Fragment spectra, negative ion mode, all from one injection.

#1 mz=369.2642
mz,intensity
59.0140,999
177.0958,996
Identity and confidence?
Tentative composition C21H37O5-. A better scan would help confirm this. Estimated probability 0.71. The spectrum may be mixed. Elutes at 2.2 min. Energy setting: 30.
Peaks: 59.0140 C2H3O2-

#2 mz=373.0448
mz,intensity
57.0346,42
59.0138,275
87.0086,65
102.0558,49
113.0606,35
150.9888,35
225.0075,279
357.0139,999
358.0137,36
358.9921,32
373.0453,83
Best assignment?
No confident match or formula. Elutes at 2.3 min. Energy setting: 30.

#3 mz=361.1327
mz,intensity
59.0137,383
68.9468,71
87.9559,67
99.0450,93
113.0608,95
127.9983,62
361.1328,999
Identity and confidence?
Formula candidates: C16H25O7S-, score 0.65. If right, neutral C16H26O7S, [M-H]-. Assuming C16H25O7S-: assigned ions: 113.0608 C6H9O2-, 99.0450 C5H7O2-, 59.0137 C2H3O2-. The spectrum may be mixed. Elutes at 2.4 min. Energy setting: 30.

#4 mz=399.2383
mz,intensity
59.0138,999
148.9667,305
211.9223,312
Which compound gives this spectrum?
Tentative composition C21H35O7-. Estimated probability 0.89. The spectrum may be mixed. Elutes at 2.2 min. Energy setting: 30.
Peaks: 59.0138 C2H3O2-

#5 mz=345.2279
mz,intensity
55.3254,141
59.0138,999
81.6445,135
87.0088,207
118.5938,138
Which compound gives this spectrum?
Ion formula C18H33O6-; adduct and structure open. Estimated probability 0.94. The spectrum may be mixed. Elutes at 2.4 min. Energy setting: 30.
Peaks: 59.0138 C2H3O2- | 87.0088 C3H3O3-

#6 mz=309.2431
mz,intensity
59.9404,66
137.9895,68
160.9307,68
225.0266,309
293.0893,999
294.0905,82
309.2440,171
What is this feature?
Tentative composition C19H33O3-. This ion alone may not settle the call. Some main peaks are unassigned, so the spectrum may be mixed. The spectrum may be mixed. Elutes at 2.3 min. Energy setting: 30.

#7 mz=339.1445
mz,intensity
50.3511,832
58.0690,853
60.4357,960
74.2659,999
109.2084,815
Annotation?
Tentative composition C17H23O7-. This ion alone may not settle the call. The spectrum may be mixed. Elutes at 2.2 min. Energy setting: 30.

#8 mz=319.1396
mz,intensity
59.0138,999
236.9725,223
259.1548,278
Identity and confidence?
Tentative composition C14H23O8-. Estimated probability 0.83. The spectrum may be mixed. Elutes at 2.4 min. Energy setting: 30.
Peaks: 59.0138 C2H3O2-

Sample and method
Species: Caenorhabditis elegans
MS platform: Thermo Orbitrap ID-X Tribrid
Method: negative mode lipidomics, C18
Genotype: osm-8(dr170) mutant
Material: whole worms (day 1 adults)
Time: day 1 adult
Medium: NGM plates with OP50, 51 mM NaCl
Sample metadata: sample source: C.Elegans tissue
Title: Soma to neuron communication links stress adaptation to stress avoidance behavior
